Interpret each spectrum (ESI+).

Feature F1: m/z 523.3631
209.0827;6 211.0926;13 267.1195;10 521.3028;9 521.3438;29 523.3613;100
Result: Best ion formula, uncertain: C28H52NaO7+. This scan alone may not settle the call. RT = 548 s

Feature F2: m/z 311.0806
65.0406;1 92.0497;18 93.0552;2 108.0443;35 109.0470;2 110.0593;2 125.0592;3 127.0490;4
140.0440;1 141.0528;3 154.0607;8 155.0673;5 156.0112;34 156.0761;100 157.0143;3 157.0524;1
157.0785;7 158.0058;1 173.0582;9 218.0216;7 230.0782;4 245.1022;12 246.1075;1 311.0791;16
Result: Likely Sulfadimethoxine, COc1cc(NS(=O)(=O)c2ccc(N)cc2)nc(OC)n1 (C12H14N4O4S, [M+H]+). Class: Benzene and substituted derivatives. RT = 269 s.
Annotated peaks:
92.0497 C6H6N+ (*c1ccc(N)cc1)
108.0443 C6H6NO+
127.0490 C5H7N2O2+
154.0607 C6H8N3O2+ (*Nc1cc(OC)nc(OC)n1)
156.0112 C6H6NO2S+ (*S(=O)(=O)c1ccc(N)cc1)
156.0761 C6H10N3O2+ (*Nc1cc(OC)nc(OC)n1)
218.0216 C6H8N3O4S+ (*S(=O)(=O)Nc1cc(OC)nc(OC)n1)
245.1022 C12H13N4O2+ loss of H2O2S
311.0791 C12H15N4O4S+ precursor
Structure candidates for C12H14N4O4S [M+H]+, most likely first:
Sulfadimethoxine, COc1cc(NS(=O)(=O)c2ccc(N)cc2)nc(OC)n1, p=79%
sulphamoprine, COc1cc(OC)nc(NS(=O)(=O)c2ccc(N)cc2)n1, p=9%
Sulfadoxine, COc1ncnc(NS(=O)(=O)c2ccc(N)cc2)c1OC, p=5%
not listed, p=7%

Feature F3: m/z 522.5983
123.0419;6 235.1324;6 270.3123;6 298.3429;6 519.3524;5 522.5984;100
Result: Best ion formula, uncertain: C36H76N+. RT = 540 s

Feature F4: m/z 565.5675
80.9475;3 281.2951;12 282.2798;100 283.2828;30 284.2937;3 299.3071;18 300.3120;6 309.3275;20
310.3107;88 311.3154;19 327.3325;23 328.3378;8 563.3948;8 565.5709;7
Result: Likely N-[2-(hexadecanoylamino)ethyl]octadecanamide, CCCCCCCCCCCCCCCCCC(=O)NCCNC(=O)CCCCCCCCCCCCCCC or a close isomer (C36H72N2O2, [M+H]+). Class: Fatty Acyls. RT = 554 s.
Annotated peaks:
281.2951 C18H37N2+
282.2798 C18H36NO+
299.3071 C18H39N2O+
309.3275 C20H41N2+
310.3107 C20H40NO+
565.5709 C36H73N2O2+ precursor
Structure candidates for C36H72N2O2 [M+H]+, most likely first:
N-[2-(hexadecanoylamino)ethyl]octadecanamide, CCCCCCCCCCCCCCCCCC(=O)NCCNC(=O)CCCCCCCCCCCCCCC, p=73%
not listed, p=27%

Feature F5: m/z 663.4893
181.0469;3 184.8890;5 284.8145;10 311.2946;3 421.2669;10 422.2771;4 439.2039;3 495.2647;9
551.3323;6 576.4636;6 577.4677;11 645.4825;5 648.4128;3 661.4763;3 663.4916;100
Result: Ion C36H68N2NaO7+, likely [M+Na]+ of C36H68N2O7; structure open. This scan alone may not settle the call. RT = 638 s.
Annotated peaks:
311.2946 C20H39O2+
421.2669 C21H38N2NaO5+
645.4825 C36H66N2NaO6+ loss of H2O
663.4916 C36H68N2NaO7+ precursor
Structure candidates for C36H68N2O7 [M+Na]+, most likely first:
CC(C)CCCCCCCCCCCC(=O)OC(CCCCCCCCCCC(C)C)CC(=O)NCC(=O)NC(CO)C(=O)O, p=27%
NAGlySer 15:0/16:0, CCCCCCCCCCCCCCC(=O)OC(CCCCCCCC)CCCCCCC(=O)NCC(=O)NC(CO)C(=O)O, p=4%
Topostin D (D640), CCCCCCCCCCCCCC(CC(=O)NCC(=O)NC(CO)C(=O)O)OC(=O)CCCCCCCCCCCC(C)C, p=4%
not listed, p=65%

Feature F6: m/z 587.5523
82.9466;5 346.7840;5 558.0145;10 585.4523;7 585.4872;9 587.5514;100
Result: Composition C36H72N2NaO2+; not identified further. This ion alone may not settle the call. RT = 604 s

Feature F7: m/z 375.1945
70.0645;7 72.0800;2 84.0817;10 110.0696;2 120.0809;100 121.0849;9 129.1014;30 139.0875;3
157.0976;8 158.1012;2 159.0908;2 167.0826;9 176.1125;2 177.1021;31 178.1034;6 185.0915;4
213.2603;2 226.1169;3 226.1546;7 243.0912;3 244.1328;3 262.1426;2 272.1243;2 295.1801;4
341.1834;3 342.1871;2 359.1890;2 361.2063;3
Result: Small ions: 120.0809 C8H10N+, 84.0817 C5H10N+, 70.0645 C4H8N+. Formula candidates: C17H31N2O5S+, score 0.09. RT = 205 s

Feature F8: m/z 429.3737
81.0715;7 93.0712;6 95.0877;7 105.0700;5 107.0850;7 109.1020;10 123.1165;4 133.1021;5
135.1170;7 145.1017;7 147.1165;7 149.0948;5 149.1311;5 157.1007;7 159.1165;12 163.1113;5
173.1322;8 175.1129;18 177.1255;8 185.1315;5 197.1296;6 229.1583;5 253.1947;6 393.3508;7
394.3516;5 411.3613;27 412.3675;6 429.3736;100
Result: Ion C29H49O2+, likely [M+H]+ of C29H48O2; structure open. Class: Steroids and steroid derivatives. RT = 600 s.
Annotated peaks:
105.0700 C8H9+
107.0850 C8H11+
109.1020 C8H13+
123.1165 C9H15+
133.1021 C10H13+
135.1170 C10H15+
145.1017 C11H13+
147.1165 C11H15+
157.1007 C12H13+
159.1165 C12H15+
163.1113 C11H15O+
173.1322 C13H17+
175.1129 C12H15O+
185.1315 C14H17+
229.1583 C16H21O+
393.3508 C29H45+ loss of 2 H2O
411.3613 C29H47O+ loss of H2O
429.3736 C29H49O2+ precursor
Structure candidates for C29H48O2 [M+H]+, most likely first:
CCC(CCC(C)C1CCC2C3C(=O)C=C4CC(O)CCC4(C)C3CCC12C)C(C)C, p=15%
6alpha-hydroxystigmast-4-en-3-one, CCC(CCC(C)C1CCC2C3CC(O)C4=CC(=O)CCC4(C)C3CCC12C)C(C)C, p=6%
CCC(CCC(C)C1CCC2C3C(C=O)=C4CC(O)CCC4(C)C3CCC12C)C(C)C, p=4%
not listed, p=75%

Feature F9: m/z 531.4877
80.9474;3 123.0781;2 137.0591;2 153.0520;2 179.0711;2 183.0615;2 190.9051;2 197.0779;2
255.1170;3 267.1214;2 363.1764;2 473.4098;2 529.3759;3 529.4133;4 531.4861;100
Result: Composition C32H64N2NaO2+; not identified further. This ion alone may not settle the call. RT = 672 s

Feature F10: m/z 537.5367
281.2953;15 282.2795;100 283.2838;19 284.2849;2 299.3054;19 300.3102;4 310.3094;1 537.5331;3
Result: [M+H]+ of C34H68N2O2; a weak lead is N-[2-(hexadecanoylamino)ethyl]hexadecanamide, CCCCCCCCCCCCCCCC(=O)NCCNC(=O)CCCCCCCCCCCCCCC or something close to it. Class: Fatty Acyls. RT = 722 s.
Annotated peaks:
281.2953 C18H37N2+
282.2795 C18H36NO+
299.3054 C18H39N2O+
537.5331 C34H69N2O2+ precursor
Structure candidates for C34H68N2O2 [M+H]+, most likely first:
N-[2-(hexadecanoylamino)ethyl]hexadecanamide, CCCCCCCCCCCCCCCC(=O)NCCNC(=O)CCCCCCCCCCCCCCC, p=68%
not listed, p=32%

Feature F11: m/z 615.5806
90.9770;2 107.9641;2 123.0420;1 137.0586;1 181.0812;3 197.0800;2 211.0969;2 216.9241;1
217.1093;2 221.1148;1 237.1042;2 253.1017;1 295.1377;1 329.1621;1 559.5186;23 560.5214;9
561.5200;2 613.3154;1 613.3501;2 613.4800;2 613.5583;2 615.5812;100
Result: Reads as inorganic or metal-containing ion. This scan alone may not settle the call. RT = 723 s

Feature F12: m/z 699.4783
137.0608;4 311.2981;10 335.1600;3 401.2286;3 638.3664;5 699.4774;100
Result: Best ion formula, uncertain: C40H68NaO8+. This scan alone may not settle the call. RT = 571 s

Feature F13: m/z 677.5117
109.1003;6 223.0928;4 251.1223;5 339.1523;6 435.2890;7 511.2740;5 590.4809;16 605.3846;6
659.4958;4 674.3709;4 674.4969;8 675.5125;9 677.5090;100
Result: Ion C37H70N2NaO7+, likely [M+Na]+ of C37H70N2O7; structure open. Class: Carboxylic acids and derivatives. This scan alone may not settle the call. RT = 653 s.
Annotated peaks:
109.1003 C8H13+
251.1223 C9H19N2O6+
339.1523 C14H24N2NaO6+
590.4809 C36H64NO5+ loss of CH6NNaO2
659.4958 C37H68N2NaO6+ loss of H2O
677.5090 C37H70N2NaO7+ precursor
Structure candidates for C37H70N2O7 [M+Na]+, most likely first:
CC(C)CCCCCCCCCCCC(=O)OC(CCCCCCCCCCCC(C)C)CC(=O)NCC(=O)NC(CO)C(=O)O, p=39%
NAGlySer 15:0/17:0, CCCCCCCCCCCCCCC(=O)OC(CCCCCCCC)CCCCCCCC(=O)NCC(=O)NC(CO)C(=O)O, p=6%
CCCC(C)CCCCCCCCCC(CC(=O)NCC(=O)NC(CO)C(=O)O)OC(=O)CCCCCCCCCCCC(C)C, p=4%
not listed, p=51%

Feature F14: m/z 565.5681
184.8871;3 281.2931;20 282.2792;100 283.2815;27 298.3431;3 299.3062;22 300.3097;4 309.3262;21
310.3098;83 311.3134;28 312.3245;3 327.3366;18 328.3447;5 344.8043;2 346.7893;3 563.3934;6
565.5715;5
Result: Likely N-[2-(hexadecanoylamino)ethyl]octadecanamide, CCCCCCCCCCCCCCCCCC(=O)NCCNC(=O)CCCCCCCCCCCCCCC or a close isomer (C36H72N2O2, [M+H]+). Class: Fatty Acyls. RT = 585 s.
Annotated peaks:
281.2931 C18H37N2+
282.2792 C18H36NO+
299.3062 C18H39N2O+
309.3262 C20H41N2+
310.3098 C20H40NO+
327.3366 C20H43N2O+
565.5715 C36H73N2O2+ precursor
Structure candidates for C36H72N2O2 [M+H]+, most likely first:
N-[2-(hexadecanoylamino)ethyl]octadecanamide, CCCCCCCCCCCCCCCCCC(=O)NCCNC(=O)CCCCCCCCCCCCCCC, p=73%
not listed, p=27%

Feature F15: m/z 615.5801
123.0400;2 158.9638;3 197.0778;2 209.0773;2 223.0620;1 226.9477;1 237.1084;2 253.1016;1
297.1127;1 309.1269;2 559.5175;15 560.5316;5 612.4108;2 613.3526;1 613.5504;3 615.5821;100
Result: Reads as inorganic or metal-containing ion. This scan alone may not settle the call. RT = 725 s

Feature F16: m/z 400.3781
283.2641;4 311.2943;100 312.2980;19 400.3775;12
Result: Best ion formula, uncertain: C24H50NO3+. RT = 500 s.
Annotated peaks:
311.2943 C20H39O2+ loss of C4H11NO
400.3775 C24H50NO3+ precursor
Structure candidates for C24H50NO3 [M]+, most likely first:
2-hydroxyethyl-dimethyl-(2-octadecanoyloxyethyl)azanium, CCCCCCCCCCCCCCCCCC(=O)OCC[N+](C)(C)CCO, p=45%
not listed, p=55%

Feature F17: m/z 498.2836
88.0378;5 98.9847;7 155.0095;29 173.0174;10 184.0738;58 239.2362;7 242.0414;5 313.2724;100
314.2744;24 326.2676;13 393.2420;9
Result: A weak lead: LPS 16:0, C22H44NO9P, [M+H]+. RT = 415 s.
Annotated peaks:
98.9847 H4O4P+
155.0095 C3H8O5P+
184.0738 C5H15NO4P+
239.2362 C16H31O+
242.0414 C6H13NO7P+
313.2724 C19H37O3+
326.2676 C19H36NO3+
393.2420 C19H38O6P+

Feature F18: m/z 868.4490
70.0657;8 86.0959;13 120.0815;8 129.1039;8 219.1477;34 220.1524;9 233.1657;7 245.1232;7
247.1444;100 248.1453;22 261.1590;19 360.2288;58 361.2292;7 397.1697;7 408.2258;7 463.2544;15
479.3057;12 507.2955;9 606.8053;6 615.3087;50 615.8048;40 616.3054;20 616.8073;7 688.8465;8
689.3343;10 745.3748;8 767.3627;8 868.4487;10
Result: Small ions: 120.0815 C8H10N+, 86.0959 C5H12N+, 70.0657 C4H8N+. RT = 264 s

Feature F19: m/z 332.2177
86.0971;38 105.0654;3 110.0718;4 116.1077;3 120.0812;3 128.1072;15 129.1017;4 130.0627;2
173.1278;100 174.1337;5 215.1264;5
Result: [M+H]+ of C15H29N3O5; a weak lead is Ser-Ile-Leu, CCC(C)C(NC(=O)C(N)CO)C(=O)NC(CC(C)C)C(=O)O or something close to it. Class: Carboxylic acids and derivatives. RT = 212 s.
Annotated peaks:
86.0971 C5H12N+
110.0718 C5H8N3+
128.1072 C7H14NO+
173.1278 C8H17N2O2+
Structure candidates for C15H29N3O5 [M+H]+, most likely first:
Ser-Ile-Ile, CCC(C)C(NC(=O)C(NC(=O)C(N)CO)C(C)CC)C(=O)O, p=16%
Ser-Ile-Leu, CCC(C)C(NC(=O)C(N)CO)C(=O)NC(CC(C)C)C(=O)O, p=10%
Ser-Leu-Leu, CC(C)CC(NC(=O)C(CC(C)C)NC(=O)C(N)CO)C(=O)O, p=4%
Ser-Leu-Ile, CCC(C)C(NC(=O)C(CC(C)C)NC(=O)C(N)CO)C(=O)O, p=4%
not listed, p=66%

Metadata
Sample origin: Homo sapiens
Instrument: maXis
Study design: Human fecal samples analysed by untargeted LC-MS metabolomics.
Preparation in this study: C18 reversed-phase UPLC coupled to Bruker Daltonics maXis Impact QTOF mass spectrometer.
Sample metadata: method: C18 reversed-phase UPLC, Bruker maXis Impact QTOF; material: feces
Study: ONR - Human- QTOF
Accession: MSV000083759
